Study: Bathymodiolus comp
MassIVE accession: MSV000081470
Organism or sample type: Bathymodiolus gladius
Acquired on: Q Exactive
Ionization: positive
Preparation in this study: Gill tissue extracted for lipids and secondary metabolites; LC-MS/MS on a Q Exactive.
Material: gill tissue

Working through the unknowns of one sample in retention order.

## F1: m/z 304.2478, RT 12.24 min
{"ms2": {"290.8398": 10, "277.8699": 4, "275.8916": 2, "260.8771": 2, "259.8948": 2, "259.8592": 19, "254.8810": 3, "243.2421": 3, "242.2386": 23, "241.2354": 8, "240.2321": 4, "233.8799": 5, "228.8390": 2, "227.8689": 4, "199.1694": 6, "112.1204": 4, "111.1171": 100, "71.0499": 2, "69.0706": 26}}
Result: Tentatively 2,2,4-Trimethyl-1,3-pentadienol diisobutyrate, CC(C)C(=O)OCC(C)(C)C(OC(=O)C(C)C)C(C)C (C16H30O4, [M+NH4]+). Estimated probability 0.69.
Assigned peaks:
69.0706 = C5H9+
111.1171 = C8H15+
199.1694 = C12H23O2+
Structure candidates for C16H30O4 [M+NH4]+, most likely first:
2,2,4-Trimethyl-1,3-pentadienol diisobutyrate, CC(C)C(=O)OCC(C)(C)C(OC(=O)C(C)C)C(C)C: 69%
(3-butanoyloxy-2,2,4-trimethylpentyl) butanoate, CCCC(=O)OCC(C)(C)C(OC(=O)CCC)C(C)C: 5%
other: 26%

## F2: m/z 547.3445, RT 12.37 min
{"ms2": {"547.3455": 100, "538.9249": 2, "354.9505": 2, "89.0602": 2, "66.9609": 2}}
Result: Best ion formula, uncertain: C26H52NaO10+. This ion alone may not settle the call.

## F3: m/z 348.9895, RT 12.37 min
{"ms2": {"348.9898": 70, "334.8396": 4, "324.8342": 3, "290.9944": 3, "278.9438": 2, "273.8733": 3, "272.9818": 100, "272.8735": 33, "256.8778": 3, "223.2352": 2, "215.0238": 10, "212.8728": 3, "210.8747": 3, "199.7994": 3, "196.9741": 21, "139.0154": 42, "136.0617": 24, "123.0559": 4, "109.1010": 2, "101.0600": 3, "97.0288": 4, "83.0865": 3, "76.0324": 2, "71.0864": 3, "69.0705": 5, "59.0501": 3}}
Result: The ion is C9H18Cl3NaO4P+.

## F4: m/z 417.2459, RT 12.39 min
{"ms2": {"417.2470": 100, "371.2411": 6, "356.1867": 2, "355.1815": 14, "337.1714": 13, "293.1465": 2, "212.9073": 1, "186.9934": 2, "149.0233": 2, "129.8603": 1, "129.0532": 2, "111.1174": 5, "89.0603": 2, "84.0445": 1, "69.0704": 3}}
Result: Mass differences fit CH2O2 to 371.2411. Fragments with one fitting formula: 149.0233 C8H5O3+, 111.1174 C8H15+, 89.0603 C4H9O2+, 84.0445 C4H6NO+, 69.0704 C5H9+. Commonly read as 149.0233 (phthalate), though other structures fit.

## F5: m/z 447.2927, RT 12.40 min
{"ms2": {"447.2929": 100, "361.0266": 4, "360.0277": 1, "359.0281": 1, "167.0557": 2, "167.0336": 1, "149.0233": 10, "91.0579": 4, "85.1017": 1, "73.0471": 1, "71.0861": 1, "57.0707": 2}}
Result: The ion is C21H44NaO8+. This ion alone may not settle the call.

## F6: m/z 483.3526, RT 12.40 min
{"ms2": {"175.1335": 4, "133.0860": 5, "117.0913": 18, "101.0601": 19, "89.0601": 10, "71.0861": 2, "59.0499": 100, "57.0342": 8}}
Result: Tentatively PPG (8), CC(O)COC(C)COC(C)COC(C)COC(C)COC(C)COC(C)COC(C)CO (C24H50O9, [M+H]+). Estimated probability 0.57.
Assigned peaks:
57.0342 = C3H5O+
59.0499 = C3H7O+
89.0601 = C4H9O2+
101.0601 = C5H9O2+
117.0913 = C6H13O2+
133.0860 = C6H13O3+
Structure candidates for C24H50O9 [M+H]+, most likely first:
PPG (8), CC(O)COC(C)COC(C)COC(C)COC(C)COC(C)COC(C)COC(C)CO: 57%
other: 43%

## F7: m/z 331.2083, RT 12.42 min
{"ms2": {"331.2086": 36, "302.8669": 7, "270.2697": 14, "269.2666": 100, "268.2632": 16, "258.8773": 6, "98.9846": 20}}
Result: Best ion formula, uncertain: C15H32NaO6+. This ion alone may not settle the call. Some main peaks are unassigned, so the spectrum may be mixed.

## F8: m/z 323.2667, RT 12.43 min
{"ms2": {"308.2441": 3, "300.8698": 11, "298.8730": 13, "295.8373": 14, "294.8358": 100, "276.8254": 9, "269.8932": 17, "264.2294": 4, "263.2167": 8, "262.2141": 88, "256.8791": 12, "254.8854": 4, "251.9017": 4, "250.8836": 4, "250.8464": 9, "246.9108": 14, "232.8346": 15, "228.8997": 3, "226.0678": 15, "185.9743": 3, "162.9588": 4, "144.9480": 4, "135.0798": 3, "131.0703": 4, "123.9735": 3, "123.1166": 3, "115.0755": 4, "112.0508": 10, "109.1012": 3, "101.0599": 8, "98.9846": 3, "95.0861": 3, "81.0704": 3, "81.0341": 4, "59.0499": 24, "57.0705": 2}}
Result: Fragments with one fitting formula: 112.0508 C4H6N3O+, 101.0599 C5H9O2+, 59.0499 C3H7O+.

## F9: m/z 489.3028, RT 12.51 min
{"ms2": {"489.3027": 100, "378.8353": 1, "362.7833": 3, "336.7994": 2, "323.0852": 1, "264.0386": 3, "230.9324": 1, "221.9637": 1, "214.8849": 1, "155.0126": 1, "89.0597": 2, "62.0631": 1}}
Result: The ion is C23H46NaO9+. This ion alone may not settle the call.

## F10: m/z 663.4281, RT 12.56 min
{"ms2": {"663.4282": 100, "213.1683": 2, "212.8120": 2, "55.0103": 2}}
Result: Best ion formula, uncertain: C32H64NaO12+. This ion alone may not settle the call.

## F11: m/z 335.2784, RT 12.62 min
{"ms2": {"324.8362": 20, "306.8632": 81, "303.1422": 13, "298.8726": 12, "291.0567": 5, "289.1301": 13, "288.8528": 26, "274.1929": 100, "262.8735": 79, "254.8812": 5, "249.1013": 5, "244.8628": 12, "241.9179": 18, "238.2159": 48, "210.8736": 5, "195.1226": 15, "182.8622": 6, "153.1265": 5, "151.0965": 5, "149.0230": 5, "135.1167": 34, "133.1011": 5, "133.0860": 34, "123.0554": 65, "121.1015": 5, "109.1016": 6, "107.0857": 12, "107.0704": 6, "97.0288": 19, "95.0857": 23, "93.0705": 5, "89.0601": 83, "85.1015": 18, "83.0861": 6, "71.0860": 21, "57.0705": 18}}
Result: Best ion formula, uncertain: C18H39O5+. Some main peaks are unassigned, so the spectrum may be mixed.

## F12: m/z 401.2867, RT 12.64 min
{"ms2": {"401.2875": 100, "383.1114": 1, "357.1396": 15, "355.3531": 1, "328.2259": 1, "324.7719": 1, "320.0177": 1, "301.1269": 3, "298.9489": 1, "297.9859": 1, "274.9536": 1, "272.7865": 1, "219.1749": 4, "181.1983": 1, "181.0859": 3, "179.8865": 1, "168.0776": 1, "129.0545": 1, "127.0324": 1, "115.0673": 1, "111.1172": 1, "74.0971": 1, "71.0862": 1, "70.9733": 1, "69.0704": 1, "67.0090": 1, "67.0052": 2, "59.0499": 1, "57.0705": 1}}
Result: Fragments with one fitting formula: 168.0776 C7H10N3O2+, 74.0971 C4H12N+, 71.0862 C5H11+, 69.0704 C5H9+, 57.0705 C4H9+.

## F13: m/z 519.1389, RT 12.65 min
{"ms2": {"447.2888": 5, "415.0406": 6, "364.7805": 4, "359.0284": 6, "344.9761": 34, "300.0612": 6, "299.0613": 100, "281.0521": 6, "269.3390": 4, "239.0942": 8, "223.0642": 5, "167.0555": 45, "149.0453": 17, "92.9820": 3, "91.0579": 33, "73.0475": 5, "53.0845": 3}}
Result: Reads as siloxane background ion. Estimated probability 0.95.

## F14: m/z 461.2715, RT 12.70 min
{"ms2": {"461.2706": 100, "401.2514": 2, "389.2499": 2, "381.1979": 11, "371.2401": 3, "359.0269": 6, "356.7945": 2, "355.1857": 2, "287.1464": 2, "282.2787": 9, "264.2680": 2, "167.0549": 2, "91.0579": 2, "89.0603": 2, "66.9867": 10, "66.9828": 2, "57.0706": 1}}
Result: Best ion formula, uncertain: C21H42NaO9+. This spectrum alone may not be enough to confirm it.

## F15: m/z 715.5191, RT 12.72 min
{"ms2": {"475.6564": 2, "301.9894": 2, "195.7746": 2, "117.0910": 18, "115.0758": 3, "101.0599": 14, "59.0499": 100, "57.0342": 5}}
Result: [M+H]+ of C36H74O13, probably PPG (12), CC(O)COC(C)COC(C)COC(C)COC(C)COC(C)COC(C)COC(C)COC(C)COC(C)COC(C)COC(C)CO. Likely class: Organooxygen compounds. Estimated probability 0.90.
Assigned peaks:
57.0342 = C3H5O+
59.0499 = C3H7O+
101.0599 = C5H9O2+
117.0910 = C6H13O2+
Structure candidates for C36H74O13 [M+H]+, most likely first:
PPG (12), CC(O)COC(C)COC(C)COC(C)COC(C)COC(C)COC(C)COC(C)COC(C)COC(C)COC(C)COC(C)CO: 90%
other: 10%

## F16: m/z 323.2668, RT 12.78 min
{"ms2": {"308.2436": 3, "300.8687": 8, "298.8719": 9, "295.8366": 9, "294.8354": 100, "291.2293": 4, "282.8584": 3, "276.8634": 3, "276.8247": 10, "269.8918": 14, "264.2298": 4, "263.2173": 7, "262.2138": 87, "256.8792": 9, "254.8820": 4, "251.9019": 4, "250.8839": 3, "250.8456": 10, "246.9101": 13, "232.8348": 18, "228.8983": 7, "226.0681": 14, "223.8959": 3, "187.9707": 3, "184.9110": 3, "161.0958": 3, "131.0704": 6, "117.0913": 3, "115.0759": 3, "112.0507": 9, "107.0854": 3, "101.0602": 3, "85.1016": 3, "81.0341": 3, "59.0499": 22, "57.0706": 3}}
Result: Best ion formula, uncertain: C17H36N2NaO2+. Some main peaks are unassigned, so the spectrum may be mixed.
